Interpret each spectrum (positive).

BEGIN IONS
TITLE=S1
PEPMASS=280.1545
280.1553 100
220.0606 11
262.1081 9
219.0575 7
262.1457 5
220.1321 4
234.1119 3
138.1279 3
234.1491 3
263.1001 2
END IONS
Ion formula probably C15H22NO4+. Elutes at 2.2 min.

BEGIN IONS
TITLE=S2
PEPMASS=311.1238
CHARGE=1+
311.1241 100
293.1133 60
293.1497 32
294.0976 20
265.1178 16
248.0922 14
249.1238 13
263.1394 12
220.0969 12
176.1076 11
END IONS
C14H19N2O6+; most likely C14H18N2O6 as [M+H]+. No structure assigned. Elutes at 2.2 min.
Peaks:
  176.1076 = C11H14NO+ (loss of C3H5NO5)
  220.0969 = C12H14NO3+ (loss of C2H5NO3)
  248.0922 = C13H14NO4+ (loss of CH5NO2)
  249.1238 = C13H17N2O3+ (loss of CH2O3)
  265.1178 = C13H17N2O4+ (loss of CH2O2)
  293.1133 = C14H17N2O5+ (loss of H2O)
  294.0976 = C14H16NO6+ (loss of NH3)
  311.1241 = C14H19N2O6+ (precursor)

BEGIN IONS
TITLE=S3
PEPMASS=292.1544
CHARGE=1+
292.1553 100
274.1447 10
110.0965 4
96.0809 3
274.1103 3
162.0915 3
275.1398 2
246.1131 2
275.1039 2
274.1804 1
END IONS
C16H22NO4+; most likely C16H21NO4 as [M+H]+. No structure assigned. Elutes at 2.2 min.
Peaks:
  96.0809 = C6H10N+ (loss of C10H12O4)
  110.0965 = C7H12N+ (loss of C9H10O4)
  162.0915 = C10H12NO+ (loss of C6H10O3)
  246.1131 = C14H16NO3+ (loss of C2H6O)
  274.1447 = C16H20NO3+ (loss of H2O)
  292.1553 = C16H22NO4+ (precursor)

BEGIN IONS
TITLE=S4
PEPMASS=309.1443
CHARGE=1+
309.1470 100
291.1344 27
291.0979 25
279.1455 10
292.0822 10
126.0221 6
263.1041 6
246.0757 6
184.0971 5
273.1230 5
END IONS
Precursor loses H2O to 291.1344, 2 H2O to 273.1230. Elutes at 2.3 min.

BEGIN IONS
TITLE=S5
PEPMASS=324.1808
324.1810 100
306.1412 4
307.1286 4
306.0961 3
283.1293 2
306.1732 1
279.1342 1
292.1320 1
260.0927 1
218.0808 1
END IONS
Ion formula probably C17H26NO5+. A better scan would help confirm this. Elutes at 2.3 min.

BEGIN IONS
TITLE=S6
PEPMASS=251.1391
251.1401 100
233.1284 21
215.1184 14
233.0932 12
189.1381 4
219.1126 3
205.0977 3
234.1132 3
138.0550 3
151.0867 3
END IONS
C13H19N2O3+; most likely C13H18N2O3 as [M+H]+. No structure assigned. Elutes at 2.3 min.
Peaks:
  138.0550 = C7H8NO2+ (loss of C6H11NO)
  151.0867 = C8H11N2O+ (loss of C5H8O2)
  189.1381 = C12H17N2+ (loss of CH2O3)
  205.0977 = C11H13N2O2+ (loss of C2H6O)
  215.1184 = C13H15N2O+ (loss of 2 H2O)
  219.1126 = C12H15N2O2+ (loss of CH4O)
  233.1284 = C13H17N2O2+ (loss of H2O)
  234.1132 = C13H16NO3+ (loss of NH3)
  251.1401 = C13H19N2O3+ (precursor)

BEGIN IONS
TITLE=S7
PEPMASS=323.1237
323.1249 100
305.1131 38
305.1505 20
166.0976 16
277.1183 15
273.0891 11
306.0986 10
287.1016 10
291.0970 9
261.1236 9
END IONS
Ion formula probably C15H19N2O6+. Elutes at 2.3 min.

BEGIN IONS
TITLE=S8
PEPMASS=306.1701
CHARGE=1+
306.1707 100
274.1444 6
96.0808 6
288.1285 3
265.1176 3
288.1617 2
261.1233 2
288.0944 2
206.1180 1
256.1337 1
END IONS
C17H24NO4+; most likely C17H23NO4 as [M+H]+. No structure assigned. Elutes at 2.3 min.
Peaks:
  96.0808 = C6H10N+
  206.1180 = C12H16NO2+ (loss of C5H8O2)
  256.1337 = C16H18NO2+ (loss of CH6O2)
  274.1444 = C16H20NO3+ (loss of CH4O)
  306.1707 = C17H24NO4+ (precursor)

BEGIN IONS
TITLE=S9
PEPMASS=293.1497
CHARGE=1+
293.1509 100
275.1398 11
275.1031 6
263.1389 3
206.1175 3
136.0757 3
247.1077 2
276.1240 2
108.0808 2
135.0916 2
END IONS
Ion formula probably C15H21N2O4+. Elutes at 2.4 min.
Peaks:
  108.0808 = C7H10N+ (loss of C8H11NO4)
  135.0916 = C8H11N2+ (loss of C7H10O4)
  136.0757 = C8H10NO+ (loss of C7H11NO3)
  206.1175 = C12H16NO2+ (loss of C3H5NO2)
  247.1077 = C13H15N2O3+ (loss of C2H6O)
  263.1389 = C14H19N2O3+ (loss of CH2O)
  275.1398 = C15H19N2O3+ (loss of H2O)
  276.1240 = C15H18NO4+ (loss of NH3)
  293.1509 = C15H21N2O4+ (precursor)

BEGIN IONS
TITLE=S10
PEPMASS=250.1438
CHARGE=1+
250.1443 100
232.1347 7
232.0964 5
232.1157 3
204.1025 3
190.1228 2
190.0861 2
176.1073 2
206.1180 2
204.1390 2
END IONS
The ion is C14H20NO3+. Elutes at 2.4 min.

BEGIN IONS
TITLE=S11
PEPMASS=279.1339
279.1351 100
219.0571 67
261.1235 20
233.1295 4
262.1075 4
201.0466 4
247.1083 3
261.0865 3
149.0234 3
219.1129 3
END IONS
The ion is C14H19N2O4+. A better scan would help confirm this. Elutes at 2.4 min.

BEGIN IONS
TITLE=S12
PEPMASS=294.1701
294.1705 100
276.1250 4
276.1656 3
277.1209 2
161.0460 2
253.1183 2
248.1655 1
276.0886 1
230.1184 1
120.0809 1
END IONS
Ion formula probably C16H24NO4+. Elutes at 2.5 min.

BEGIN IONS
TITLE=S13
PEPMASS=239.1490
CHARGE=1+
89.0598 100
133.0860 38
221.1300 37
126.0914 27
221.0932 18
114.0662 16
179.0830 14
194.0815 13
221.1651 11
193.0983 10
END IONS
Low-mass fragments fit 133.0860 C6H13O3+, 126.0914 C7H12NO+, 114.0662 C4H8N3O+, 89.0598 C4H9O2+. Elutes at 2.5 min.

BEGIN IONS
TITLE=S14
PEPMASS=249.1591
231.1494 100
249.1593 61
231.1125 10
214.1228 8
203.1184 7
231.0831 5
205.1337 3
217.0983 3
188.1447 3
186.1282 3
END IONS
Ion formula probably C14H21N2O2+. Another ion of the same compound would help confirm this. Elutes at 2.5 min.
Peaks:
  203.1184 = C12H15N2O+ (loss of C2H6O)
  214.1228 = C14H16NO+ (loss of H2O + NH3)
  231.1494 = C14H19N2O+ (loss of H2O)
  249.1593 = C14H21N2O2+ (precursor)

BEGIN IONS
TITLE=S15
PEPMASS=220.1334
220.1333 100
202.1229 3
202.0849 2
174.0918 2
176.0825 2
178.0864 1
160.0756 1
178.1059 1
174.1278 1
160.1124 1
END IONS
Ion formula probably C13H18NO2+. Elutes at 2.5 min.
Peaks:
  160.0756 = C10H10NO+ (loss of C3H8O)
  160.1124 = C11H14N+ (loss of C2H4O2)
  174.0918 = C11H12NO+ (loss of C2H6O)
  174.1278 = C12H16N+ (loss of CH2O2)
  176.0825 = C11H12O2+•
  178.0864 = C10H12NO2+ (loss of C3H6)
  202.1229 = C13H16NO+ (loss of H2O)
  220.1333 = C13H18NO2+ (precursor)
Possible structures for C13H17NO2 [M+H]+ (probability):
  Fuzanin D, Cc1cccnc1C=CC=CC(O)C(C)O 0.19
  O=C1CCCC2=C1C(=O)CC1CCCCN21 0.05
  Dihydrosecurinine, O=C1CC2=CCC3CC2(O1)C1CCCCN31 0.05
  CC12CC=C3NC(=O)CCC3C1CCC2=O 0.03
  none of these 0.68

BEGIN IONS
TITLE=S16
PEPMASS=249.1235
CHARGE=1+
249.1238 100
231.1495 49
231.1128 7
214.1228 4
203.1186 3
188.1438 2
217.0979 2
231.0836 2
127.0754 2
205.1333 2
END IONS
The ion is C13H17N2O3+. Elutes at 2.5 min.

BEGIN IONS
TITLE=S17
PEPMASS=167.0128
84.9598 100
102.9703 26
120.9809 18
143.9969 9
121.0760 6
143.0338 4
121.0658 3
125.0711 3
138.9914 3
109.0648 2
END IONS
Reads as inorganic or metal-containing ion. Elutes at 2.5 min.

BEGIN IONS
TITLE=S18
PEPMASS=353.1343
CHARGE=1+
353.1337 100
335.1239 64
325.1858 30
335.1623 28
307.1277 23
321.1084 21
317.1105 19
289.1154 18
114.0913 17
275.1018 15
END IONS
The ion is C16H21N2O7+. A better scan would help confirm this. Elutes at 2.6 min.
Peaks:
  114.0913 = C6H12NO+
  275.1018 = C14H15N2O4+ (loss of C2H6O3)
  289.1154 = C12H19NO7+•
  321.1084 = C15H17N2O6+ (loss of CH4O)
  335.1239 = C16H19N2O6+ (loss of H2O)
  353.1337 = C16H21N2O7+ (precursor)

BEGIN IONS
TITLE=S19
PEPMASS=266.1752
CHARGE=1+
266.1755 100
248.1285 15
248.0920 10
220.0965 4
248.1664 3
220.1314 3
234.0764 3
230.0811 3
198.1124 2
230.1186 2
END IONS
Ion formula probably C15H24NO3+. Elutes at 2.7 min.

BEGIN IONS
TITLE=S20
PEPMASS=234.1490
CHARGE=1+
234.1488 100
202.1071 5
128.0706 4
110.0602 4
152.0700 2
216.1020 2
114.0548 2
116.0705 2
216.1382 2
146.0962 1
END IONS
The ion is C14H20NO2+. Elutes at 2.7 min.
Peaks:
  110.0602 = C6H8NO+ (loss of C8H12O)
  114.0548 = C5H8NO2+ (loss of C9H12)
  116.0705 = C5H10NO2+ (loss of C9H10)
  128.0706 = C6H10NO2+ (loss of C8H10)
  146.0962 = C10H12N+ (loss of C4H8O2)
  152.0700 = C8H10NO2+ (loss of C6H10)
  216.1382 = C14H18NO+ (loss of H2O)
  234.1488 = C14H20NO2+ (precursor)

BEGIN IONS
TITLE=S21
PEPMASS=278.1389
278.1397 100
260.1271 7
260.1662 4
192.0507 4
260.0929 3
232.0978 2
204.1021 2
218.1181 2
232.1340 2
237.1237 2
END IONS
C15H20NO4+; most likely C15H19NO4 as [M+H]+. No structure assigned. Elutes at 2.7 min.

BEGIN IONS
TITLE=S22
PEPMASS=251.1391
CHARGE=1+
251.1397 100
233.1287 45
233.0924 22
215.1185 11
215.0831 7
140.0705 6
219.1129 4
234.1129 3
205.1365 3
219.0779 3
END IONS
C13H19N2O3+; most likely C13H18N2O3 as [M+H]+. No structure assigned. Elutes at 2.7 min.
Peaks:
  140.0705 = C7H10NO2+ (loss of C6H9NO)
  215.1185 = C13H15N2O+ (loss of 2 H2O)
  219.1129 = C12H15N2O2+ (loss of CH4O)
  233.1287 = C13H17N2O2+ (loss of H2O)
  234.1129 = C13H16NO3+ (loss of NH3)
  251.1397 = C13H19N2O3+ (precursor)

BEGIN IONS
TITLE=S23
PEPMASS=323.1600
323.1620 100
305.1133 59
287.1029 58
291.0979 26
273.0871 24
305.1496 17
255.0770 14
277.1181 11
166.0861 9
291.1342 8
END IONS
Ion formula probably C16H23N2O5+. A better scan would help confirm this. Elutes at 2.7 min.

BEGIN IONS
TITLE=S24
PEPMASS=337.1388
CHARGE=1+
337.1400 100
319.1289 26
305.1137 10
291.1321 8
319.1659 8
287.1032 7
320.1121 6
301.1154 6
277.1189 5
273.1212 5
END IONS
Ion formula probably C16H21N2O6+. Elutes at 2.7 min.
Peaks:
  273.1212 = C12H19NO6+•
  277.1189 = C14H17N2O4+ (loss of C2H4O2)
  287.1032 = C15H15N2O4+ (loss of CH6O2)
  305.1137 = C15H17N2O5+ (loss of CH4O)
  319.1289 = C16H19N2O5+ (loss of H2O)
  320.1121 = C16H18NO6+ (loss of NH3)
  337.1400 = C16H21N2O6+ (precursor)

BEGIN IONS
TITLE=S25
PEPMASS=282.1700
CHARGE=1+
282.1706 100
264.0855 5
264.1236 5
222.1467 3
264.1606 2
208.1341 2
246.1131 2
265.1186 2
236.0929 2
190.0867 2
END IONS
C15H24NO4+; most likely C15H23NO4 as [M+H]+. No structure assigned. Elutes at 2.8 min.

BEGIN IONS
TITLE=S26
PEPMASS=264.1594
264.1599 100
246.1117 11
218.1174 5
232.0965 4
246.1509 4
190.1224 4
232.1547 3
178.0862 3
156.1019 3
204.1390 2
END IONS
C15H22NO3+; most likely C15H21NO3 as [M+H]+. No structure assigned. Elutes at 2.8 min.
Peaks:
  156.1019 = C8H14NO2+ (loss of C7H8O)
  178.0862 = C10H12NO2+ (loss of C5H10O)
  190.1224 = C12H16NO+ (loss of C3H6O2)
  204.1390 = C13H18NO+ (loss of C2H4O2)
  218.1174 = C13H16NO2+ (loss of C2H6O)
  264.1599 = C15H22NO3+ (precursor)

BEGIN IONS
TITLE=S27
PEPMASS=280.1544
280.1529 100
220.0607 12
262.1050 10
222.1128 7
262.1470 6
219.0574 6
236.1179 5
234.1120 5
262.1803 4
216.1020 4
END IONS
The ion is C15H22NO4+. Elutes at 2.8 min.

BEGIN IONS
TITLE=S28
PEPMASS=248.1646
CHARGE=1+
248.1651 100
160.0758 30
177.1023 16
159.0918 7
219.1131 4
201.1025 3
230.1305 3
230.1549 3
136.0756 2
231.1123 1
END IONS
Ion formula probably C15H22NO2+. Elutes at 2.8 min.
Peaks:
  136.0756 = C8H10NO+ (loss of C7H12O)
  160.0758 = C10H10NO+ (loss of C5H12O)
  230.1305 = C15H18O2+•
  230.1549 = C15H20NO+ (loss of H2O)
  248.1651 = C15H22NO2+ (precursor)

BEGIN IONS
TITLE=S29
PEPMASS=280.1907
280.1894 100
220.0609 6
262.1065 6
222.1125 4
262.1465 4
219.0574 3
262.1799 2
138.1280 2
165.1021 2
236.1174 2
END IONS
Ion formula probably C16H26NO3+. A better scan would help confirm this. Elutes at 2.8 min.

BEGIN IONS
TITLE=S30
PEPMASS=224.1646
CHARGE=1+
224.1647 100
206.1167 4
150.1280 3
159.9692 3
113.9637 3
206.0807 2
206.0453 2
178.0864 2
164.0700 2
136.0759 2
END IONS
Ion formula probably C13H22NO2+. Elutes at 2.8 min.

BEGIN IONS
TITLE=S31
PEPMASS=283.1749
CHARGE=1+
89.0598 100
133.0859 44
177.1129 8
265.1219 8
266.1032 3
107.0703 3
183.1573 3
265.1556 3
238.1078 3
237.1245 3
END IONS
Likely Hexaethylene glycol, OCCOCCOCCOCCOCCOCCO (C12H26O7, [M+H]+). Elutes at 2.9 min.
Peaks:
  89.0598 = C4H9O2+ from *CCOCCO
  133.0859 = C6H13O3+ from *CCOCCOCCO
  177.1129 = C8H17O4+ from *CCOCCOCCOCCO
Possible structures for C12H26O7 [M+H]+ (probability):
  Hexaethylene glycol, OCCOCCOCCOCCOCCOCCO 0.82
  none of these 0.18

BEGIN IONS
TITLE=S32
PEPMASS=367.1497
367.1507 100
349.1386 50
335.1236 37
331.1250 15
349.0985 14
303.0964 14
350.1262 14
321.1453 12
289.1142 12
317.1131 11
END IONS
Ion formula probably C17H23N2O7+. Elutes at 2.9 min.
Peaks:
  317.1131 = C16H17N2O5+ (loss of CH6O2)
  321.1453 = C16H21N2O5+ (loss of CH2O2)
  335.1236 = C16H19N2O6+ (loss of CH4O)
  349.1386 = C17H21N2O6+ (loss of H2O)
  367.1507 = C17H23N2O7+ (precursor)

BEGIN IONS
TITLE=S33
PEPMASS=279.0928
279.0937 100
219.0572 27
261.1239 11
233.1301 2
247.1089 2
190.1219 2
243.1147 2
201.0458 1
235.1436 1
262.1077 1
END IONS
Ion formula probably C18H16OP+. Elutes at 2.9 min.

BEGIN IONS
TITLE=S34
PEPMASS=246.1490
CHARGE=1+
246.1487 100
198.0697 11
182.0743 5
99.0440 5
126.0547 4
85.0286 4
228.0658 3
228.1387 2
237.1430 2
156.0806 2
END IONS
Ion formula probably C15H20NO2+. Elutes at 3.0 min.

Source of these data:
Source given for the study: environmental samples
Acquired on: Q Exactive
Run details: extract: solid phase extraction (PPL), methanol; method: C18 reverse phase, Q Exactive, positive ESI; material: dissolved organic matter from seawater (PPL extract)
Project: Lab ETNP 2017 and 2018
Repository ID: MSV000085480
